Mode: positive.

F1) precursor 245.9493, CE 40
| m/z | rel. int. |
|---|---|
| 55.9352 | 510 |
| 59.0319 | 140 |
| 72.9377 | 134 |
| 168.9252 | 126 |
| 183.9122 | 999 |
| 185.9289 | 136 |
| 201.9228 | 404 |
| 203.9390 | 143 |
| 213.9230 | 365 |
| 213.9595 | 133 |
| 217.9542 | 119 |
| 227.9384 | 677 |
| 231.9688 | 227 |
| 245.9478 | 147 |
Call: Reads as inorganic or metal-containing ion. The spectrum may be mixed. Elutes at 2.7 min.

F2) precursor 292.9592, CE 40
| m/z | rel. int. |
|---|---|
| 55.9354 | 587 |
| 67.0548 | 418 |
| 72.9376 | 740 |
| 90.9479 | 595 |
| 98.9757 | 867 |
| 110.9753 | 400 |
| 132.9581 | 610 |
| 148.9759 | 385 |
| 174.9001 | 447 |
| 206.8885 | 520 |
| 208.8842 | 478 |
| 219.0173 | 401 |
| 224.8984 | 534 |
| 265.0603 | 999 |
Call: Reads as inorganic or metal-containing ion. The spectrum may be mixed. Elutes at 2.6 min.

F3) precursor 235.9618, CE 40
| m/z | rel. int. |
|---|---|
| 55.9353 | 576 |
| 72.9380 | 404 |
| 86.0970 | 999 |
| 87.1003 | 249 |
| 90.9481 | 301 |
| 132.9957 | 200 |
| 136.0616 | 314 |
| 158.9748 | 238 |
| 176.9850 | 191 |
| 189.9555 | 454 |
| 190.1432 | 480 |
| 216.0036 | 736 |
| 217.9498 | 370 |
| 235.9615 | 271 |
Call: Reads as inorganic or metal-containing ion. The spectrum may be mixed. Elutes at 2.7 min.

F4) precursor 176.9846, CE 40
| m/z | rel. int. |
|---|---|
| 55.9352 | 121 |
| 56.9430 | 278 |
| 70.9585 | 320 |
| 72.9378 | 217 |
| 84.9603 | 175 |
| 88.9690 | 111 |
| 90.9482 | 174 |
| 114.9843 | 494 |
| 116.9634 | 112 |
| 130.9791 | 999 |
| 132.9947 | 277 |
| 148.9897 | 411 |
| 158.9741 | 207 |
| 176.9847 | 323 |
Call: Reads as inorganic or metal-containing ion. Elutes at 2.6 min.

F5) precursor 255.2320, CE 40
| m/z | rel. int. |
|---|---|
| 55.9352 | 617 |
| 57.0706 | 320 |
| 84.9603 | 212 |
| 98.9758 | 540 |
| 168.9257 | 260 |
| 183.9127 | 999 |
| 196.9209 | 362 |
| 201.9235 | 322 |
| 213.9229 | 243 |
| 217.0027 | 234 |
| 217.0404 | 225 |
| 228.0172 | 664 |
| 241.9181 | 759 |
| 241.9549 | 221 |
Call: By mass alone: 57.0706 C4H9+. The spectrum may be mixed. Elutes at 2.6 min.

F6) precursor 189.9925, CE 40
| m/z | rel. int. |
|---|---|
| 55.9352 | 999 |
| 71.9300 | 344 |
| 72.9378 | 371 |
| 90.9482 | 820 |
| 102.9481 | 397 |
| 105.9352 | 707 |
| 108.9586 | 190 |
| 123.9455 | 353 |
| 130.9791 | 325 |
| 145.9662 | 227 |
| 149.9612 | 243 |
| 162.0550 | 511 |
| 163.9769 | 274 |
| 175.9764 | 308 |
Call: Reads as inorganic or metal-containing ion. Elutes at 2.6 min.

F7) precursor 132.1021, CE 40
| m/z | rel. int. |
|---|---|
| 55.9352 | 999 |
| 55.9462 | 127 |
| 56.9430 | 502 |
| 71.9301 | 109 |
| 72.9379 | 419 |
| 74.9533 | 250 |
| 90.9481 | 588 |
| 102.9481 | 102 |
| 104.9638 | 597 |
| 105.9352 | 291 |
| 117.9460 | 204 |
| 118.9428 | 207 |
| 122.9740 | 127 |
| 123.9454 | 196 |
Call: Reads as inorganic or metal-containing ion. Elutes at 2.6 min.

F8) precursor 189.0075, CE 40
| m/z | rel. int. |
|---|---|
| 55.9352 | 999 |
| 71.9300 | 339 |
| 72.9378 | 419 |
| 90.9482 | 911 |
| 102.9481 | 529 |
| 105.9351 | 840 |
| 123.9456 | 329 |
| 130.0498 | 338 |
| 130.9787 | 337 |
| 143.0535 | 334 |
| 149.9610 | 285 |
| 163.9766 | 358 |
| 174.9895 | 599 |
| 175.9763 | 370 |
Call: Reads as inorganic or metal-containing ion. The spectrum may be mixed. Elutes at 2.6 min.

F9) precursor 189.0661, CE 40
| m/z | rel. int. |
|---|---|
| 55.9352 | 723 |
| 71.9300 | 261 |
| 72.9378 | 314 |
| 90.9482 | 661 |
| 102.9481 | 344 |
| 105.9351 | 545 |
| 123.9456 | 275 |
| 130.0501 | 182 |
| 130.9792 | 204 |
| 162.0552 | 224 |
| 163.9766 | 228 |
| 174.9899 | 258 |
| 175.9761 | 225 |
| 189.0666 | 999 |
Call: Losses from the precursor: HCN to 162.0552. The spectrum may be mixed. Elutes at 2.6 min.

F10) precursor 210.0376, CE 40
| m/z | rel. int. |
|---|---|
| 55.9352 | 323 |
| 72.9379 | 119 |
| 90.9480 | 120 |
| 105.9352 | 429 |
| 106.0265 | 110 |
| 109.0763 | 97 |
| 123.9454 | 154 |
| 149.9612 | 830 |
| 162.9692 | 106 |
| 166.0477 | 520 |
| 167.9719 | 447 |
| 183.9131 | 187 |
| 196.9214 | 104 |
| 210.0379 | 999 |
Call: The ion is C7H9NNaO5+. This ion alone may not settle the call. Much of the strong signal is not assigned to this ion. Elutes at 2.7 min.

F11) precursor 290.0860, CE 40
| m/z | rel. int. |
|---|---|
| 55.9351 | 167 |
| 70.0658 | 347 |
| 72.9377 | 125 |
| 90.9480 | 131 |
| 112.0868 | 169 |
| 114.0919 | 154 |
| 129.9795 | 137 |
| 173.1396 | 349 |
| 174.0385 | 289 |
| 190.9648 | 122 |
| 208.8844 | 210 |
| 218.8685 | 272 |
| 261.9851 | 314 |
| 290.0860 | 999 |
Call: The ion is C10H13N5NaO4+. This ion alone may not settle the call. Elutes at 2.7 min.

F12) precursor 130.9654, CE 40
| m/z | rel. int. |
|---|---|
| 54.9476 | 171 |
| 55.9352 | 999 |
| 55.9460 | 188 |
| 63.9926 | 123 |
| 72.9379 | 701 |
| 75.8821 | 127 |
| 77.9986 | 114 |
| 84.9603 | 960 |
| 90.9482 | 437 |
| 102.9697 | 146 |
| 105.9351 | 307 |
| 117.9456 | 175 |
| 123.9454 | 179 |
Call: Reads as inorganic or metal-containing ion. The spectrum may be mixed. Elutes at 2.6 min.

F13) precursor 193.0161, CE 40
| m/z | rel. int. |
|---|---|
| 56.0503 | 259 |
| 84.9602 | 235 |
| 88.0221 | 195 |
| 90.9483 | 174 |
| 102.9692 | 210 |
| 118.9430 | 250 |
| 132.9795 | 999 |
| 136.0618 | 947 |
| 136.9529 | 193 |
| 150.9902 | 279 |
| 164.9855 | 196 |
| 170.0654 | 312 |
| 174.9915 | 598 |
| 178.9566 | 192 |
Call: Reads as inorganic or metal-containing ion. The spectrum may be mixed. Elutes at 2.6 min.

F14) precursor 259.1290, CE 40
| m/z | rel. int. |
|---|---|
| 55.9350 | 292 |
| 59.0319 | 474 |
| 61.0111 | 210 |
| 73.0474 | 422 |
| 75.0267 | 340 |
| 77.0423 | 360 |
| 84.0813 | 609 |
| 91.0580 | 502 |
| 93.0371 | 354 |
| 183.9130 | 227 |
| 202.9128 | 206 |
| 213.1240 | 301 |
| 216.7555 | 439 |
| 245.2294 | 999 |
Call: Losses from the precursor: CH2O2 to 213.1240. By mass alone: 84.0813 C5H10N+. The spectrum may be mixed. Elutes at 2.6 min.

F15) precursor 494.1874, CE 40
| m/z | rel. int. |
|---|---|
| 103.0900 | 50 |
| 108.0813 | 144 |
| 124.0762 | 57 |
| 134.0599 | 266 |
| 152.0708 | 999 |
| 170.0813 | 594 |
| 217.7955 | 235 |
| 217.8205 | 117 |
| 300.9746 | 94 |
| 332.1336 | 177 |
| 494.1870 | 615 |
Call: Ion formula probably C20H32NO13+. Elutes at 2.6 min.
Peak formulas, by exact mass: 108.0813 C7H10N+; 124.0762 C7H10NO+; 134.0599 C8H8NO+; 152.0708 C8H10NO2+; 170.0813 C8H12NO3+; 332.1336 C14H22NO8+ (C6H10O5 lost); 494.1870 C20H32NO13+ (precursor)

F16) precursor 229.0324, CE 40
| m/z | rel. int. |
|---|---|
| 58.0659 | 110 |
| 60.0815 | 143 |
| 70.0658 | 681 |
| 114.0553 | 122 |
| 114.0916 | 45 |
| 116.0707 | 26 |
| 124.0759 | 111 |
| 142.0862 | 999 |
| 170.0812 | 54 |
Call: No annotation. The spectrum may be mixed. Elutes at 2.6 min.

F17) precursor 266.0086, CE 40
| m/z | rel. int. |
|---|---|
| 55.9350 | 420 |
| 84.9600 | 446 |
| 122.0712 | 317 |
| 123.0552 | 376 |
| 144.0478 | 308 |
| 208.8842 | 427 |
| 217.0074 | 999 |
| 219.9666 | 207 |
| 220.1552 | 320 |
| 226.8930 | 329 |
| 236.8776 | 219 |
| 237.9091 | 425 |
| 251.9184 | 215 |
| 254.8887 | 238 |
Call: Reads as inorganic or metal-containing ion. The spectrum may be mixed. Elutes at 2.6 min.

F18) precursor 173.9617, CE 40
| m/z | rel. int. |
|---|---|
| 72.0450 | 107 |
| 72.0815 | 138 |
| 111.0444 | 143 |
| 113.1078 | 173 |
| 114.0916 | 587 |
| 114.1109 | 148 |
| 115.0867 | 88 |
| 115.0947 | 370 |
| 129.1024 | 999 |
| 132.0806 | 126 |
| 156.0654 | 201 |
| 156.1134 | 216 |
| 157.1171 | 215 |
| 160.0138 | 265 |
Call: Not annotated. The spectrum may be mixed. Elutes at 2.6 min.

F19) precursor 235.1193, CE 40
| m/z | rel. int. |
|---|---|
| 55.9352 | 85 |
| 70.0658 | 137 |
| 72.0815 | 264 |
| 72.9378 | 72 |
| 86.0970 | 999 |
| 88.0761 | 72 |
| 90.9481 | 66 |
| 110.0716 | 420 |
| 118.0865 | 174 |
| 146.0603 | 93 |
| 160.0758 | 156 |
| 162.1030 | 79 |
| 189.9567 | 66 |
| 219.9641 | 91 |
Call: By mass alone: 162.1030 C9H12N3+, 118.0865 C5H12NO2+, 110.0716 C5H8N3+, 88.0761 C4H10NO+, 86.0970 C5H12N+, 72.0815 C4H10N+, 70.0658 C4H8N+. Candidate ion formulas, none certain: C11H15N4O2+, score 0.42. The spectrum may be mixed. Elutes at 2.6 min.

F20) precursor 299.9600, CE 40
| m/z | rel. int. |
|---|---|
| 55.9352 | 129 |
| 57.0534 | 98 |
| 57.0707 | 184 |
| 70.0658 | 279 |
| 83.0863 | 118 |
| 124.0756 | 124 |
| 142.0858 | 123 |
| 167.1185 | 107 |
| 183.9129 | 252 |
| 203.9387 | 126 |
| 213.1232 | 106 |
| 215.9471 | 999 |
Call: By mass alone: 83.0863 C6H11+, 70.0658 C4H8N+, 57.0707 C4H9+. The spectrum may be mixed. Elutes at 2.6 min.

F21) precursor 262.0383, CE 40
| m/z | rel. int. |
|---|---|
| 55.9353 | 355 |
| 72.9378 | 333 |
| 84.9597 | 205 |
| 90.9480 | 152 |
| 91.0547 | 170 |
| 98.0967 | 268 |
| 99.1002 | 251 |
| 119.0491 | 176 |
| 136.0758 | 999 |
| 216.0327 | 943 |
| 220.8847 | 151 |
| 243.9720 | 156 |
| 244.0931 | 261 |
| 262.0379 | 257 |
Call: [M+H]+ of C9H11NO6S; best candidate, uncertain: tyrosine O-sulfate, NC(Cc1ccc(OS(=O)(=O)O)cc1)C(=O)O. The spectrum may be mixed. Elutes at 2.7 min.

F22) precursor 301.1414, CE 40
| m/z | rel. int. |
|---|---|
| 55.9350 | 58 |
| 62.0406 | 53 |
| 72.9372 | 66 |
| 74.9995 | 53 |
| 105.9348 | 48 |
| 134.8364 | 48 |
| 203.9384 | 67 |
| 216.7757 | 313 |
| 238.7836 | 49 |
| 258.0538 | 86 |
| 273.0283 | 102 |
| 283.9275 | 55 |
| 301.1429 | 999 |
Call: The ion is C16H22NaO4+. This ion alone may not settle the call. Elutes at 2.6 min.

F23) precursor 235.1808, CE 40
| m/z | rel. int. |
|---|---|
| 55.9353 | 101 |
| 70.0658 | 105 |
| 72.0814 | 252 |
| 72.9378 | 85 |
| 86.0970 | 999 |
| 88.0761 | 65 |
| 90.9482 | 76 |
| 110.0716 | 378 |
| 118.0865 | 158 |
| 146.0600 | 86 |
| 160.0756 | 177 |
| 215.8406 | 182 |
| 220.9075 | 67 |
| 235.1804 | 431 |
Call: Likely formula C14H22N2O ([M+H]+, ion C14H23N2O+). Class: Benzene and substituted derivatives. The spectrum may be mixed. Elutes at 2.6 min.
Peak formulas, by exact mass: 70.0658 C4H8N+ (C10H15NO lost); 72.0814 C4H10N+ (C10H13NO lost); 86.0970 C5H12N+ (C9H11NO lost); 88.0761 C4H10NO+ (C10H13N lost); 235.1804 C14H23N2O+ (precursor)

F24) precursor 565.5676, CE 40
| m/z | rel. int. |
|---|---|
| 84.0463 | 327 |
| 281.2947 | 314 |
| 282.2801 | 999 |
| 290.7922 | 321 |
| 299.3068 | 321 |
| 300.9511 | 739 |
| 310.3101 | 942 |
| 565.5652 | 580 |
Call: Ion formula probably C36H73N2O2+. Elutes at 2.6 min.
Structure candidates for C36H72N2O2 [M+H]+, most likely first: N-[2-(hexadecanoylamino)ethyl]octadecanamide, CCCCCCCCCCCCCCCCCC(=O)NCCNC(=O)CCCCCCCCCCCCCCC, p=0.12; CCCCCCCCCCCCCCCC(=O)NCCN(CC)C(=O)CCCCCCCCCCCCCCC (in silico), p=0.03; other, p=0.85
Peak formulas, by exact mass: 281.2947 C18H37N2+; 282.2801 C18H36NO+; 299.3068 C18H39N2O+; 310.3101 C20H40NO+; 565.5652 C36H73N2O2+ (precursor)

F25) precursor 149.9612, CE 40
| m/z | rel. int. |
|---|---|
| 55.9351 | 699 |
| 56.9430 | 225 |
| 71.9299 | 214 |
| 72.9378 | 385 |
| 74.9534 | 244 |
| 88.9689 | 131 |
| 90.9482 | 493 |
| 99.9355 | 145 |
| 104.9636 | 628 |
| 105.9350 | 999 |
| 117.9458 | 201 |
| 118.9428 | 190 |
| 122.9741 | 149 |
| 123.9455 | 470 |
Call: Reads as inorganic or metal-containing ion. Elutes at 2.6 min.

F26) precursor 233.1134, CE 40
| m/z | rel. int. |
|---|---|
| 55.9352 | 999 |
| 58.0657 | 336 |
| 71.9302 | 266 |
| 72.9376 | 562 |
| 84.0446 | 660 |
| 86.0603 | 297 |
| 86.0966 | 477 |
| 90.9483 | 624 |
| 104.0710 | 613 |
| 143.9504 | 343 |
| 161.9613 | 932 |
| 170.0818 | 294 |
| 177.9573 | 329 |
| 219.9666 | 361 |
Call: Likely formula C9H16N2O5 ([M+H]+, ion C9H17N2O5+). Much of the strong signal is not assigned to this ion. The spectrum may be mixed. Elutes at 2.6 min.

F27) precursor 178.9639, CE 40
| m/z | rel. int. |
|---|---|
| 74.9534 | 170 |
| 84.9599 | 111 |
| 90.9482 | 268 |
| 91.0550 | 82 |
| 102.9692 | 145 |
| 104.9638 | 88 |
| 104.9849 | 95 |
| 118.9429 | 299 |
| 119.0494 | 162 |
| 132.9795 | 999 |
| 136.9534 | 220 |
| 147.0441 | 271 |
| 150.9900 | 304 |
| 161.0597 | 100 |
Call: Reads as inorganic or metal-containing ion. The spectrum may be mixed. Elutes at 2.6 min.

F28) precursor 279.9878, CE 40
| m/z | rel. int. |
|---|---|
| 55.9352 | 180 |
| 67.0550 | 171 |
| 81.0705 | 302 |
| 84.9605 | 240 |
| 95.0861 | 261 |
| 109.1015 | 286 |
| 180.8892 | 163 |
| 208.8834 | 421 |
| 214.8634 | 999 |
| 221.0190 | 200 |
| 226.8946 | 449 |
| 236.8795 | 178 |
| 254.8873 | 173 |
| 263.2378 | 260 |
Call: By mass alone: 67.0550 C5H7+. The spectrum may be mixed. Elutes at 2.6 min.

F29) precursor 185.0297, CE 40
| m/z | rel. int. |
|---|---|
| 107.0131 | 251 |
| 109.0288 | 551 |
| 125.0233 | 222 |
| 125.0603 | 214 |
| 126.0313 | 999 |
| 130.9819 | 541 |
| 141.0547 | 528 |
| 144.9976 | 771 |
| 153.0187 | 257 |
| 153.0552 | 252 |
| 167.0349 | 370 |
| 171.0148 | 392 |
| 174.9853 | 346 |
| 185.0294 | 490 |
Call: No annotation. The spectrum may be mixed. Elutes at 2.6 min.

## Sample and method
Sample origin: Triticum aestivum
Mass spectrometer: Thermo Q Exactive HF-X Orbitrap
Method: positive polarity, C18
Extract: 80% methanol
Material: grain
Strain: Zhoumai 22
This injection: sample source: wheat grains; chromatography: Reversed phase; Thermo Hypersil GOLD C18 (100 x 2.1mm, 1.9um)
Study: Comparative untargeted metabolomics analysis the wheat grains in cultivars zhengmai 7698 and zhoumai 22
